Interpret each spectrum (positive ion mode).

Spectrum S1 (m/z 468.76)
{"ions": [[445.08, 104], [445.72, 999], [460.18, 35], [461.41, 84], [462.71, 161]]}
Reads as inorganic or metal-containing ion. Confidence 0.65. Elutes at 2.1 min.

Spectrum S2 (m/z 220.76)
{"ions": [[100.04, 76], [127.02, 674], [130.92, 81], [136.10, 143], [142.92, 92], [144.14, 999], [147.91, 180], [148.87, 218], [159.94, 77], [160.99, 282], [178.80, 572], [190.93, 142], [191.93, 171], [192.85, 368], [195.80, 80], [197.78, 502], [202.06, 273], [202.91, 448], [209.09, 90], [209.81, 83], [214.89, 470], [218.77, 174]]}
Reads as inorganic or metal-containing ion. Confidence 0.65. Elutes at 1.6 min.

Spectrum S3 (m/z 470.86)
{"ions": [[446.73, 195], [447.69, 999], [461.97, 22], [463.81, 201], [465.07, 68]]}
Reads as inorganic or metal-containing ion. Confidence 0.65. Elutes at 2.3 min.

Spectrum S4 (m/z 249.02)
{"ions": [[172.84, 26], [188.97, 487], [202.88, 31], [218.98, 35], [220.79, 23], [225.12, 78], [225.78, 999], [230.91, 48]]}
Reads as inorganic or metal-containing ion. Confidence 0.65. Elutes at 1.5 min.

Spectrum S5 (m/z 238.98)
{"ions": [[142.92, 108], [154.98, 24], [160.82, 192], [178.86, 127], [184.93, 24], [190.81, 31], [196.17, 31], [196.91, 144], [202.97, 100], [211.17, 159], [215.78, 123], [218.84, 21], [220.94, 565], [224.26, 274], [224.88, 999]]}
Reads as inorganic or metal-containing ion. Confidence 0.65. Elutes at 1.8 min.

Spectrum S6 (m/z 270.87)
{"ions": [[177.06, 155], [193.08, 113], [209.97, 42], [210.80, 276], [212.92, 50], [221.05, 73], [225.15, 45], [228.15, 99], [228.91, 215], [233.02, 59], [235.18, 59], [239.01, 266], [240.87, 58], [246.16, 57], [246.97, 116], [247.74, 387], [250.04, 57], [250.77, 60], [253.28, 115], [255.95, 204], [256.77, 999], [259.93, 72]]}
Reads as inorganic or metal-containing ion. Confidence 0.65. Elutes at 1.7 min.

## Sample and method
Species: Hyalidium penicilliforme
Acquired on: LTQ Advantage Max spectrometer
This injection: method: LTQ Advantage Max
Title: Cyanobacteria, Hyalidium penicilliforme
